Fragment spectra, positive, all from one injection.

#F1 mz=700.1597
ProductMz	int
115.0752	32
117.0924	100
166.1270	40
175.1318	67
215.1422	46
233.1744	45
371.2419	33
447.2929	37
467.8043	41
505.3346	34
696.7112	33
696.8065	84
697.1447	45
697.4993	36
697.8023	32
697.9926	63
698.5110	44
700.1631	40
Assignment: Low-mass fragments fit 115.0752 C6H11O2+. Retention 581 s.

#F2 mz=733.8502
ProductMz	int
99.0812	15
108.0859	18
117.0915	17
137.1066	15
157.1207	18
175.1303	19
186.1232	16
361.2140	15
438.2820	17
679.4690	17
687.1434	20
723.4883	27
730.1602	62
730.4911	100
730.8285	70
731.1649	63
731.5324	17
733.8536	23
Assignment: Low-mass fragments fit 137.1066 C8H13N2+, 117.0915 C6H13O2+. Retention 591 s.

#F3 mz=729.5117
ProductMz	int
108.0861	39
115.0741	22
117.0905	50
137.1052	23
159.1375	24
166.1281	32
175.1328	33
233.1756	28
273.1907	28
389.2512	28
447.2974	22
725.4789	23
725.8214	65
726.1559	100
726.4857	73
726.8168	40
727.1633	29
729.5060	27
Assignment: Low-mass fragments fit 159.1375 C9H19O2+, 117.0905 C6H13O2+. Retention 572 s.

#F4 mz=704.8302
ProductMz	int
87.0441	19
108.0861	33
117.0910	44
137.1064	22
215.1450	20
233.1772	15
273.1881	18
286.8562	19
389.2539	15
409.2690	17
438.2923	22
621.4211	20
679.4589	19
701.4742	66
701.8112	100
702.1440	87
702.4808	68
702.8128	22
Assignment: Low-mass fragments fit 137.1064 C8H13N2+, 117.0910 C6H13O2+, 87.0441 C4H7O2+. Retention 595 s.

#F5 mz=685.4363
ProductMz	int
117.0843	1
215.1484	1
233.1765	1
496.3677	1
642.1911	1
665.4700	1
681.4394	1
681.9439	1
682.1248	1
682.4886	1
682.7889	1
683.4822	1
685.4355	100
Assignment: The ion is C42H63NaO4P+. Another ion of the same compound would help confirm this. Retention 602 s.

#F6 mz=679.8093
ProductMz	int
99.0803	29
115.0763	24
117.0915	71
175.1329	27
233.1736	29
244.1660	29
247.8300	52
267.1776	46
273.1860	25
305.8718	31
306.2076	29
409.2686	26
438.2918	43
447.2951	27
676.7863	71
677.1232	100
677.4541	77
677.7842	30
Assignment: Low-mass fragments fit 117.0915 C6H13O2+, 99.0803 C6H11O+. Retention 581 s.

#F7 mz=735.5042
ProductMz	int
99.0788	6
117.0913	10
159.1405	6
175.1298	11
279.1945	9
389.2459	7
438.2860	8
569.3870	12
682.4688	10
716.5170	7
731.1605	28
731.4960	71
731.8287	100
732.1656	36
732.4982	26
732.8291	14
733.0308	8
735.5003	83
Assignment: Tentative composition C42H71O10+. This scan alone may not settle the call. Much of the strong signal is not assigned to this ion. Retention 579 s.

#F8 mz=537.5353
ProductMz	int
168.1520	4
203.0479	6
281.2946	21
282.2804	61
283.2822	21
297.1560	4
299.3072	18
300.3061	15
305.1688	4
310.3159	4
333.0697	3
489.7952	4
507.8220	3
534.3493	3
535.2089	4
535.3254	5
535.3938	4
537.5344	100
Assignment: Tentative composition C34H69N2O2+. Retention 619 s.

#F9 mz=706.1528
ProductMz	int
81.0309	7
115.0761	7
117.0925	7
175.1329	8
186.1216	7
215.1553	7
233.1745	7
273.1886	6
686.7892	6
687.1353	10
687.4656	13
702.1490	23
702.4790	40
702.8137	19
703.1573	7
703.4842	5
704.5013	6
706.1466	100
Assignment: Unassigned. Retention 591 s.

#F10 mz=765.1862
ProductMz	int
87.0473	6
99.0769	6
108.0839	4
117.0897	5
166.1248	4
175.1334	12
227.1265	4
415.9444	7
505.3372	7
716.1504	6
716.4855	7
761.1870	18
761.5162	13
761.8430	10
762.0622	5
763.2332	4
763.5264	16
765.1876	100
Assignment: Tentative composition C32H38NaO20+. This scan alone may not settle the call. Retention 575 s.

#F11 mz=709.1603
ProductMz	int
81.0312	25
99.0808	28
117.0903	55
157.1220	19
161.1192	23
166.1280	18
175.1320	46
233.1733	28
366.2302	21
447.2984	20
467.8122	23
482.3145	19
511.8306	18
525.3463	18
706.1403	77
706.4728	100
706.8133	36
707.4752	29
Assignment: Low-mass fragments fit 157.1220 C9H17O2+, 99.0808 C6H11O+. Retention 571 s.

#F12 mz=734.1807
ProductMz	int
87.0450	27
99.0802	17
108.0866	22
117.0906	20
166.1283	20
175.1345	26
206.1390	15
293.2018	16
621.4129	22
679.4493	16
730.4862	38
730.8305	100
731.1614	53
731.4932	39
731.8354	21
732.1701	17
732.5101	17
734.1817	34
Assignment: Low-mass fragments fit 117.0906 C6H13O2+, 99.0802 C6H11O+. Retention 587 s.

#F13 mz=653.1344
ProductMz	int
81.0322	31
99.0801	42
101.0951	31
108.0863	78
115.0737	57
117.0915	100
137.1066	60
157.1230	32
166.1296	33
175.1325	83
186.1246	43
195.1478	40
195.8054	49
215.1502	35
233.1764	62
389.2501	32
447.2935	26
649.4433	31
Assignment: Low-mass fragments fit 137.1066 C8H13N2+, 117.0915 C6H13O2+, 99.0801 C6H11O+. Retention 571 s.

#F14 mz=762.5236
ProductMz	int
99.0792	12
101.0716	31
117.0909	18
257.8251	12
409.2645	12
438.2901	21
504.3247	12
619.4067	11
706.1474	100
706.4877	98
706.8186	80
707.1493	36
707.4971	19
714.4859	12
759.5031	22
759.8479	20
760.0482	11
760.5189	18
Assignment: Tentative composition C40H77NO10P+. This scan alone may not settle the call. Much of the strong signal is not assigned to this ion. Retention 600 s.

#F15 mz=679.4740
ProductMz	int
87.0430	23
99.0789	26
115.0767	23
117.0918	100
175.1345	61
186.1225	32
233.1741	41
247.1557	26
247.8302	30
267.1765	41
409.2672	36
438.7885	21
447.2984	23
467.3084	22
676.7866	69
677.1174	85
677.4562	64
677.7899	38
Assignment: Not annotated. Retention 580 s.

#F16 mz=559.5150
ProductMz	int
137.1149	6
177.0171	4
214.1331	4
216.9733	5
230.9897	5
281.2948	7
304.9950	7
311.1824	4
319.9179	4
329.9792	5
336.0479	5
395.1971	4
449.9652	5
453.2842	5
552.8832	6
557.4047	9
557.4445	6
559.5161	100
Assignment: Tentative composition C34H68N2NaO2+. Another ion of the same compound would help confirm this. Retention 616 s.

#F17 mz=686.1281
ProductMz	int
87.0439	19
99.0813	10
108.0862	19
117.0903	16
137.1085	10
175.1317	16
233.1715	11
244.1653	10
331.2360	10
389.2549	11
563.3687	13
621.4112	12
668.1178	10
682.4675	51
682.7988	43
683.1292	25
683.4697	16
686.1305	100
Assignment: Mass differences fit H2O to 668.1178. Low-mass fragments fit 87.0439 C4H7O2+. Retention 580 s.

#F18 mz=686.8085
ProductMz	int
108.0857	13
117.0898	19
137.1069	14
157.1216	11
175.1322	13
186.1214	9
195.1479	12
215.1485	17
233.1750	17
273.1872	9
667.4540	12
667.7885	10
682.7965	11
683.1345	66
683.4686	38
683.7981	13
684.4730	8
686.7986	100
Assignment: Low-mass fragments fit 137.1069 C8H13N2+. Retention 577 s.

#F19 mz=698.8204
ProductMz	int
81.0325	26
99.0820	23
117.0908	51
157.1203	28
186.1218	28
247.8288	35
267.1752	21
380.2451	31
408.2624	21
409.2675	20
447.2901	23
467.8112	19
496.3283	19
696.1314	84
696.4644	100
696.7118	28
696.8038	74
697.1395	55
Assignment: Low-mass fragments fit 117.0908 C6H13O2+. Retention 594 s.

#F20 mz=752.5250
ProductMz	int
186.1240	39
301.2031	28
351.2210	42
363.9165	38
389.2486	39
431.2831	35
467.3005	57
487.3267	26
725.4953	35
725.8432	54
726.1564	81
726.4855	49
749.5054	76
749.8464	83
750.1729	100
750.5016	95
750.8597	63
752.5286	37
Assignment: Tentative composition C42H75NO8P+. This scan alone may not settle the call. Retention 620 s.

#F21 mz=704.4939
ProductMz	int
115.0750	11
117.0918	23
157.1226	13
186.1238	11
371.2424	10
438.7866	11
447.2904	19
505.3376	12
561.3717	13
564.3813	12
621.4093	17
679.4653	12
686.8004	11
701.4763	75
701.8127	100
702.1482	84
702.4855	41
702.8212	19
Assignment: Low-mass fragments fit 157.1226 C9H17O2+, 115.0750 C6H11O2+. Retention 594 s.

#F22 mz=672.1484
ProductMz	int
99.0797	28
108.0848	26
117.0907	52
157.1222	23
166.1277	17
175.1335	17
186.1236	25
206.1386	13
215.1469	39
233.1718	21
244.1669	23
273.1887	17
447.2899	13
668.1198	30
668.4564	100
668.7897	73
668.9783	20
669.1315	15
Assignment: Low-mass fragments fit 157.1222 C9H17O2+, 117.0907 C6H13O2+. Retention 582 s.

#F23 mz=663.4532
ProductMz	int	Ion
157.1013	5	C12H13+
251.0505	5
267.1737	5	C19H23O+
327.0767	15	C18H16O4P+
383.1398	15	C22H24O4P+
384.1405	5
439.2003	21	C26H32O4P+
440.2056	13
495.2612	53
496.2663	14
497.2643	7
551.3279	35	C34H48O4P+
552.3290	8
553.3291	5
607.3916	39	C38H56O4P+
608.3934	15
659.9290	6
663.4531	100	precursor
Assignment: The ion is C42H64O4P+. Class: Organic phosphoric acids and derivatives. Retention 603 s.
